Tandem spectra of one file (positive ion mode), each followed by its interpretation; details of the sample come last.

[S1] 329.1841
TOP [above 60% of base peak]: 186.1257 [C8H16N3O2+]	214.1212
HIGH [25-60%]: 116.0717 [C5H10NO2+]
MID [5-25%]: 86.0975 [C5H12N+]	127.0892	141.1034 [C7H13N2O+]	152.0718 [C8H10NO2+]	169.0992 [C8H13N2O2+]	185.1646 [C10H21N2O+]	187.1268	200.1070 [C13H14NO+]	213.1604 [C11H21N2O2+]	215.1244	243.1347 [C11H19N2O4+]	310.1306	313.1905	314.1743	329.1847 [C14H25N4O5+ precursor]
Result: Tentatively Asn-Val-Pro, CC(C)C(NC(=O)C(N)CC(N)=O)C(=O)N1CCCC1C(=O)O or a related isomer (C14H24N4O5, [M+H]+). Confidence 0.51. Retention time: 1.8 min.
Structure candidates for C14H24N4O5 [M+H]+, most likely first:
- Asn-Val-Pro, CC(C)C(NC(=O)C(N)CC(N)=O)C(=O)N1CCCC1C(=O)O, p=43%
- not listed, p=57%

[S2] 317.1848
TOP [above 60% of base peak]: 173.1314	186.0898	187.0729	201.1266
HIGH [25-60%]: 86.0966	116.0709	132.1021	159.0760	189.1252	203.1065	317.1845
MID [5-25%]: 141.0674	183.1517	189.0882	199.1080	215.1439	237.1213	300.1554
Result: Small ions: 116.0709 C5H10NO2+, 86.0966 C5H12N+. Possible markers: 86.0966 (leucine or isoleucine immonium). Retention time: 1.9 min.

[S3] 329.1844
TOP [above 60% of base peak]: 186.1257 [C8H16N3O2+]	214.1206 [C9H16N3O3+]
HIGH [25-60%]: 116.0712 [C5H10NO2+]	141.1024 [C7H13N2O+]
MID [5-25%]: 86.0958 [C5H12N+]	127.0870 [C6H11N2O+]	152.0695	169.1003	185.1671 [C10H21N2O+]	187.1293	197.1304 [C10H17N2O2+]	201.0906	213.1611 [C11H21N2O2+]	215.1245	217.1214	243.1369 [C11H19N2O4+]	313.1928	329.1819 [C14H25N4O5+ precursor]
Result: Tentatively Asn-Val-Pro, CC(C)C(NC(=O)C(N)CC(N)=O)C(=O)N1CCCC1C(=O)O or a related isomer (C14H24N4O5, [M+H]+). Confidence 0.51. Retention time: 1.8 min.
Structure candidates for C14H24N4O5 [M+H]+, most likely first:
- Asn-Val-Pro, CC(C)C(NC(=O)C(N)CC(N)=O)C(=O)N1CCCC1C(=O)O, p=43%
- not listed, p=57%

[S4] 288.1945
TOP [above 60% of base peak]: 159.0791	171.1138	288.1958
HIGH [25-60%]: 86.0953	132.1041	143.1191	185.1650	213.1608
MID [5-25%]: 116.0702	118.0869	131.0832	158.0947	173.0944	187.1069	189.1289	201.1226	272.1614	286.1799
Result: Precursor loses C2H5NO2 to 213.1608. Small ions: 132.1041 C6H14NO2+, 118.0869 C5H12NO2+, 116.0702 C5H10NO2+. Retention time: 1.9 min.

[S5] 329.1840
TOP [above 60% of base peak]: 186.1258 [C8H16N3O2+]	214.1208 [C9H16N3O3+]
HIGH [25-60%]: 116.0709 [C5H10NO2+]
MID [5-25%]: 86.0961 [C5H12N+]	127.0876 [C6H11N2O+]	141.1038 [C7H13N2O+]	169.0993 [C8H13N2O2+]	185.1668 [C10H21N2O+]	187.1272	213.1600 [C11H21N2O2+]	215.1228	242.1496 [C11H20N3O3+]	243.1355 [C11H19N2O4+]	314.1730	327.1523	329.1826 [C14H25N4O5+ precursor]
LOW [below 5%]: 219.1002 [C8H15N2O5+]	314.2104
Result: Tentatively Asn-Val-Pro, CC(C)C(NC(=O)C(N)CC(N)=O)C(=O)N1CCCC1C(=O)O or a related isomer (C14H24N4O5, [M+H]+). Confidence 0.51. Retention time: 1.8 min.
Structure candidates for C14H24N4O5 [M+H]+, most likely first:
- Asn-Val-Pro, CC(C)C(NC(=O)C(N)CC(N)=O)C(=O)N1CCCC1C(=O)O, p=43%
- not listed, p=57%

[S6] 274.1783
TOP [above 60% of base peak]: 157.1351 [C8H17N2O+]	185.1299 [C9H17N2O2+]
HIGH [25-60%]: 86.0972 [C5H12N+]	129.1040 [C6H13N2O+]	143.0810 [C6H11N2O2+]	157.0990 [C7H13N2O2+]	274.1752 [C12H24N3O4+ precursor]
MID [5-25%]: 115.0875 [C5H11N2O+]	116.0721 [C5H10NO2+]	132.1027 [C6H14NO2+]	133.0330	140.0697	143.1214	186.1373	203.1414 [C9H19N2O3+]	215.1422 [C10H19N2O3+]	255.1431	257.1025
Result: Ion formula probably C12H24N3O4+. Confidence 0.58. Retention time: 1.8 min.
Structure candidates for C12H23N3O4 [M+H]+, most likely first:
- Ala-Leu-Ala, CC(C)CC(NC(=O)C(C)N)C(=O)NC(C)C(=O)O, p=14%
- Leu-Ala-Ala, CC(C)CC(N)C(=O)NC(C)C(=O)NC(C)C(=O)O, p=9%
- Ala-Ile-Ala, CCC(C)C(NC(=O)C(C)N)C(=O)NC(C)C(=O)O, p=8%
- Ala-Ala-Leu, CC(C)CC(NC(=O)C(C)NC(=O)C(C)N)C(=O)O, p=8%
- Ile-Ala-Ala, CCC(C)C(N)C(=O)NC(C)C(=O)NC(C)C(=O)O, p=8%
- not listed, p=53%

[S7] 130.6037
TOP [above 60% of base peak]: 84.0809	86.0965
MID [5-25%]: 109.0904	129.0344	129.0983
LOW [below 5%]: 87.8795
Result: Not annotated. Retention time: 1.9 min.

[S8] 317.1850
TOP [above 60% of base peak]: 86.0970 [C5H12N+]	116.0708 [C5H10NO2+]	173.1311	201.1260 [C9H17N2O3+]	300.1569 [C13H22N3O5+]
HIGH [25-60%]: 132.1023 [C6H14NO2+]	141.0670 [C6H9N2O2+]	185.1654 [C10H21N2O+]	186.0882 [C7H12N3O3+]	187.0734 [C7H11N2O4+]	189.1256 [C8H17N2O3+]	203.1060	213.1604 [C11H21N2O2+]	317.1840 [C13H25N4O5+ precursor]
MID [5-25%]: 84.0815 [C5H10N+]	228.1370	243.1384	315.1945
Result: Ion formula probably C13H25N4O5+. This scan alone may not settle the call. Confidence 0.66. Retention time: 1.8 min.

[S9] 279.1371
TOP [above 60% of base peak]: 136.0773 [C8H10NO+]	279.1369 [C14H19N2O4+ precursor]
HIGH [25-60%]: 116.0715 [C5H10NO2+]
MID [5-25%]: 86.0968 [C5H12N+]	91.0540 [C7H7+]	119.0496 [C8H7O+]	120.0815 [C8H10N+]	130.0687	137.0825	166.0886 [C9H12NO2+]	175.0870 [C10H11N2O+]	200.0708 [C12H10NO2+]	221.0952 [C11H13N2O3+]	225.1120 [C12H17O4+]	246.0804	262.1113 [C14H16NO4+]	264.1250
LOW [below 5%]: 84.0432
Result: [M+H]+ of C14H18N2O4; probably tyrosyl-proline, NC(Cc1ccc(O)cc1)C(=O)N1CCCC1C(=O)O or a near isomer. Class: Carboxylic acids and derivatives. Confidence 0.75. Retention time: 1.9 min.
Structure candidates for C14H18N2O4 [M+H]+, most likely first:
- tyrosyl-proline, NC(Cc1ccc(O)cc1)C(=O)N1CCCC1C(=O)O, p=43%
- not listed, p=57%

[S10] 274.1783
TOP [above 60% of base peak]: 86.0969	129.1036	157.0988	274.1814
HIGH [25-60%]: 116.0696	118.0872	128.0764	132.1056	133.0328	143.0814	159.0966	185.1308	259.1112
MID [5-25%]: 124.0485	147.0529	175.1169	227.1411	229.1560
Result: Precursor loses CH3NO to 229.1560. Small ions: 118.0872 C5H12NO2+, 86.0969 C5H12N+. Possible markers: 86.0969 (leucine or isoleucine immonium). Retention time: 1.9 min.

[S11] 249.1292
TOP [above 60% of base peak]: 249.1271 [C10H21N2O3S+ precursor]
HIGH [25-60%]: 104.0535 [C4H10NS+]
MID [5-25%]: 105.0563	116.0709 [C5H10NO2+]	118.0853 [C5H12NO2+]	133.0335 [C5H9O2S+]	138.0386 [C7H8NS+]	150.0595 [C5H12NO2S+]	154.0495	185.0565	201.1262 [C9H17N2O3+]	203.1310	213.0804	232.1003 [C10H18NO3S+]	234.1344
LOW [below 5%]: 147.1145 [C6H15N2O2+]	182.1365	204.0726
Result: Tentatively met-val, CSCCC(N)C(=O)NC(C(=O)O)C(C)C or a related isomer (C10H20N2O3S, [M+H]+). Class: Carboxylic acids and derivatives. This scan alone may not settle the call. Confidence 0.55. Retention time: 1.8 min.
Structure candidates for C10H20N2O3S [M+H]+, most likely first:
- met-val, CSCCC(N)C(=O)NC(C(=O)O)C(C)C, p=36%
- not listed, p=64%

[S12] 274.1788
TOP [above 60% of base peak]: 86.0963 [C5H12N+]	157.0999	157.1352 [C8H17N2O+]	185.1305 [C9H17N2O2+]	274.1796 [C12H24N3O4+ precursor]
HIGH [25-60%]: 116.0709 [C5H10NO2+]	129.1038 [C6H13N2O+]	133.0331	143.0810 [C6H11N2O2+]
MID [5-25%]: 130.1111	132.1027 [C6H14NO2+]	140.0711 [C7H10NO2+]	143.1181 [C7H15N2O+]	161.0960 [C11H13O+]	187.1114	189.1205	203.1398 [C9H19N2O3+]	272.2050
Result: C12H24N3O4+; most likely C12H23N3O4 as [M+H]+. No structure assigned. This scan alone may not settle the call. Confidence 0.75. Retention time: 1.9 min.
Structure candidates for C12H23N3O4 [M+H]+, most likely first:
- Ala-Ala-Leu, CC(C)CC(NC(=O)C(C)NC(=O)C(C)N)C(=O)O, p=28%
- Ala-Ala-Ile, CCC(C)C(NC(=O)C(C)NC(=O)C(C)N)C(=O)O, p=6%
- not listed, p=66%

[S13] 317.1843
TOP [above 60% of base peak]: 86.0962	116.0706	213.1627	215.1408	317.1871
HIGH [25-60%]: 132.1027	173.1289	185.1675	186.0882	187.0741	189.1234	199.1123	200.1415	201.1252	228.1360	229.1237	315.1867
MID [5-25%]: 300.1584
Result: Precursor loses NH3 to 300.1584. Small ions: 116.0706 C5H10NO2+, 86.0962 C5H12N+. Possible markers: 86.0962 (leucine or isoleucine immonium). Ranked ion formulas (unconfirmed): C18H25N2O3+, score 0.37; C13H25N4O5+, score 0.35. Retention time: 1.8 min.

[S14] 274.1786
TOP [above 60% of base peak]: 86.0961 [C5H12N+]	157.1349 [C8H17N2O+]	185.1299 [C9H17N2O2+]
HIGH [25-60%]: 129.1030 [C6H13N2O+]	157.1004	274.1793 [C12H24N3O4+ precursor]
MID [5-25%]: 116.0710 [C5H10NO2+]	118.0866 [C5H12NO2+]	130.1083	132.1033 [C6H14NO2+]	133.0315	158.1404	161.0956	173.0949	186.1320	203.1420	217.1607	251.1256
Result: Ion formula probably C12H24N3O4+. Confidence 0.58. Retention time: 1.8 min.
Structure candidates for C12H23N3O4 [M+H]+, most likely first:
- Ala-Leu-Ala, CC(C)CC(NC(=O)C(C)N)C(=O)NC(C)C(=O)O, p=20%
- Leu-Ala-Ala, CC(C)CC(N)C(=O)NC(C)C(=O)NC(C)C(=O)O, p=10%
- Ile-Ala-Ala, CCC(C)C(N)C(=O)NC(C)C(=O)NC(C)C(=O)O, p=8%
- Ala-Ile-Ala, CCC(C)C(NC(=O)C(C)N)C(=O)NC(C)C(=O)O, p=8%
- Ala-Ala-Ile, CCC(C)C(NC(=O)C(C)NC(=O)C(C)N)C(=O)O, p=4%
- not listed, p=50%

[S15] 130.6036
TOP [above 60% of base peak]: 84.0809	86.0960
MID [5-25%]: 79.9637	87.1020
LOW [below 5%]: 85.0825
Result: Unknown. Retention time: 1.8 min.

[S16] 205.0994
TOP [above 60% of base peak]: 188.0726 [C11H10NO2+]
HIGH [25-60%]: 146.0611 [C9H8NO+]
MID [5-25%]: 118.0662 [C8H8N+ (*c1c[nH]c2ccccc12)]	132.0815 [C9H10N+ (*Cc1c[nH]c2ccccc12)]	144.0827 [C10H10N+]	159.0933 [C10H11N2+ tryptophan immonium]	189.0751	205.0992 [C11H13N2O2+ precursor]
Result: [M+H]+ of C11H12N2O2, probably Tryptophan, NC(Cc1c[nH]c2ccccc12)C(=O)O. Class: Indoles and derivatives. Confidence 0.84. Retention time: 1.8 min.
Structure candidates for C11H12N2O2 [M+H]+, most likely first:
- Tryptophan, NC(Cc1c[nH]c2ccccc12)C(=O)O, p=84%
- not listed, p=16%

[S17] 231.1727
TOP [above 60% of base peak]: 86.0963 [C5H12N+]	231.1725 [C11H23N2O3+ precursor]
LOW [below 5%]: 87.1003	132.1032 [C6H14NO2+]	185.1669 [C10H21N2O+]
Result: C11H23N2O3+; most likely C11H22N2O3 as [M+H]+. No structure assigned. Class: Carboxylic acids and derivatives. Confidence 1.00. Retention time: 1.9 min.
Structure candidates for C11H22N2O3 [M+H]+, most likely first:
- CCCCNCC(=O)NC(C(=O)O)C(C)C, p=30%
- Leucylvaline, CC(C)CC(N)C(=O)NC(C(=O)O)C(C)C, p=12%
- H-Ile-Val-OH, CCC(C)C(N)C(=O)NC(C(=O)O)C(C)C, p=7%
- Valylleucine, CC(C)CC(NC(=O)C(N)C(C)C)C(=O)O, p=4%
- not listed, p=47%

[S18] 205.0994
TOP [above 60% of base peak]: 188.0725 [C11H10NO2+]
HIGH [25-60%]: 205.0991 [C11H13N2O2+ precursor]
MID [5-25%]: 118.0663 [C8H8N+ (*c1c[nH]c2ccccc12)]	144.0828 [C10H10N+]	146.0621 [C9H8NO+]	189.0758
LOW [below 5%]: 159.0942
Result: [M+H]+ of C11H12N2O2, probably Tryptophan, NC(Cc1c[nH]c2ccccc12)C(=O)O. Class: Indoles and derivatives. Confidence 0.84. Retention time: 1.9 min.
Structure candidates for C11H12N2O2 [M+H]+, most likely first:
- Tryptophan, NC(Cc1c[nH]c2ccccc12)C(=O)O, p=84%
- not listed, p=16%

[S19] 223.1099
TOP [above 60% of base peak]: 120.0815 [C8H10N+]
HIGH [25-60%]: 166.0884 [C9H12NO2+]	223.1111 [C11H15N2O3+ precursor]
MID [5-25%]: 121.0864	129.1045	177.1066
Result: [M+H]+ of C11H14N2O3; probably Glycyl-phenylalanine, NCC(=O)NC(Cc1ccccc1)C(=O)O or a near isomer. Class: Carboxylic acids and derivatives. Confidence 0.90. Retention time: 1.8 min.
Structure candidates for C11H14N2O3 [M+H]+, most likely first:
- Glycyl-phenylalanine, NCC(=O)NC(Cc1ccccc1)C(=O)O, p=90%
- not listed, p=10%

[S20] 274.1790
TOP [above 60% of base peak]: 129.1041 [C6H13N2O+]	274.1769 [C12H24N3O4+ precursor]
HIGH [25-60%]: 86.0957 [C5H12N+]	116.0737	118.0870 [C5H12NO2+]	132.1036 [C6H14NO2+]	133.0322	143.0845	157.0970 [C7H13N2O2+]	161.0945 [C6H13N2O3+]	185.1333
MID [5-25%]: 115.0840	117.0721 [C9H9+]	157.1332 [C8H17N2O+]	175.1079 [C7H15N2O3+]	189.1287	203.1399 [C9H19N2O3+]	227.1413 [C11H19N2O3+]
Result: C12H24N3O4+; most likely C12H23N3O4 as [M+H]+. No structure assigned. This scan alone may not settle the call. Confidence 0.79. Retention time: 1.9 min.
Structure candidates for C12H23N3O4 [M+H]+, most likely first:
- Ala-Ala-Leu, CC(C)CC(NC(=O)C(C)NC(=O)C(C)N)C(=O)O, p=28%
- Ala-Ala-Ile, CCC(C)C(NC(=O)C(C)NC(=O)C(C)N)C(=O)O, p=6%
- not listed, p=66%

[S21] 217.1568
TOP [above 60% of base peak]: 217.1575 [C10H21N2O3+ precursor]
HIGH [25-60%]: 200.1301 [C10H18NO3+]
MID [5-25%]: 86.0993	100.0748 [C5H10NO+]	118.0907	154.1229 [C9H16NO+]	201.1331
LOW [below 5%]: 90.0558 [C3H8NO2+]	116.0689	117.0739	125.0370	147.1226	153.0952	157.1095	172.0379	173.1366	193.1365	199.1428
Result: C10H21N2O3+; most likely C10H20N2O3 as [M+H]+. No structure assigned. Class: Carboxylic acids and derivatives. This scan alone may not settle the call. Confidence 0.85. Retention time: 1.8 min.
Structure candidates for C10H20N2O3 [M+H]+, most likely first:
- 2-(5-aminopentanoylamino)-3-methylbutanoic acid, CC(C)C(NC(=O)CCCCN)C(=O)O, p=27%
- not listed, p=73%

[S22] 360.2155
TOP [above 60% of base peak]: 86.0968 [C5H12N+]	213.1627 [C11H21N2O2+]
HIGH [25-60%]: 114.0555 [C5H8NO2+]	116.0725 [C5H10NO2+]	185.1675 [C10H21N2O+]	227.1793	243.1004 [C10H15N2O5+]	360.2184 [C16H30N3O6+ precursor]
MID [5-25%]: 133.0629 [C4H9N2O3+]	148.0619 [C5H10NO4+]	201.1071	215.1047 [C9H15N2O4+]	215.1380	245.1147 [C10H17N2O5+]	247.1327	309.1836	343.1994	358.2003
Result: Ion formula probably C16H30N3O6+. This scan alone may not settle the call. Confidence 0.81. Retention time: 1.9 min.
Structure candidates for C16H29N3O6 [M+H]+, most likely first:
- Leu-Val-Glu, CC(C)CC(N)C(=O)NC(C(=O)NC(CCC(=O)O)C(=O)O)C(C)C, p=10%
- Leu-Leu-Asp, CC(C)CC(N)C(=O)NC(CC(C)C)C(=O)NC(CC(=O)O)C(=O)O, p=8%
- Leu-Ile-Asp, CCC(C)C(NC(=O)C(N)CC(C)C)C(=O)NC(CC(=O)O)C(=O)O, p=5%
- Ile-Val-Glu, CCC(C)C(N)C(=O)NC(C(=O)NC(CCC(=O)O)C(=O)O)C(C)C, p=5%
- not listed, p=72%

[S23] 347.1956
TOP [above 60% of base peak]: 86.0953 [C5H12N+]	185.1664 [C10H21N2O+]	201.1259 [C9H17N2O3+]	213.1632	216.0998 [C8H14N3O4+]	347.1960 [C14H27N4O6+ precursor]
HIGH [25-60%]: 116.0713 [C5H10NO2+]	118.0878 [C5H12NO2+]	129.1027 [C6H13N2O+]	132.1013	183.1167	217.0818 [C8H13N2O5+]	229.1196 [C10H17N2O4+]	247.1324	329.1856 [C14H25N4O5+]	330.1688 [C14H24N3O6+]	345.1825	345.2152
Result: Ion formula probably C14H27N4O6+. This scan alone may not settle the call. Confidence 0.62. Retention time: 1.9 min.

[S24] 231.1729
TOP [above 60% of base peak]: 231.1727 [C11H23N2O3+ precursor]
HIGH [25-60%]: 86.0963 [C5H12N+]
MID [5-25%]: 132.1028 [C6H14NO2+]	185.1667 [C10H21N2O+]
LOW [below 5%]: 87.0993
Result: Tentatively H-Ile-Val-OH, CCC(C)C(N)C(=O)NC(C(=O)O)C(C)C or a related isomer (C11H22N2O3, [M+H]+). Class: Carboxylic acids and derivatives. Confidence 0.50. Retention time: 1.8 min.
Structure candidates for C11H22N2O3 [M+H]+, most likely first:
- H-Ile-Val-OH, CCC(C)C(N)C(=O)NC(C(=O)O)C(C)C, p=50%
- Leucylvaline, CC(C)CC(N)C(=O)NC(C(=O)O)C(C)C, p=6%
- not listed, p=44%

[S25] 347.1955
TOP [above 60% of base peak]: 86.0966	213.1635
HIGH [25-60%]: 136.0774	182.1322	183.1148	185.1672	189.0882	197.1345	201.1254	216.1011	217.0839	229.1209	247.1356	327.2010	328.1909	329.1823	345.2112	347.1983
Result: Ranked ion formulas (unconfirmed): C19H27N2O4+, score 0.52; C17H28N2NaO4+, score 0.09. If right, neutral C19H26N2O4, [M+H]+. If C19H27N2O4+: main product ions: 247.1356 C15H19O3+, 229.1209 C10H17N2O4+, 216.1011 C13H14NO2+, 213.1635 C16H21+, 201.1254 C9H17N2O3+, 197.1345 C15H17+, 189.0882 C7H13N2O4+, 185.1672 C10H21N2O+, 183.1148 C9H15N2O2+, 136.0774 C8H10NO+, 86.0966 C5H12N+. Retention time: 1.9 min.

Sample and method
Sample origin: Mus musculus
MS platform: maXis
Sample metadata: health: obese, CD8KO; method: reverse phase C18, ESI positive, maXis Impact HD; extract: ethanol-water (9:1); strain: C57Bl/6; treatment: high-fat diet; antibiotics: none; material: feces; time: 6 months; genotype: Cd8a knockout
Project: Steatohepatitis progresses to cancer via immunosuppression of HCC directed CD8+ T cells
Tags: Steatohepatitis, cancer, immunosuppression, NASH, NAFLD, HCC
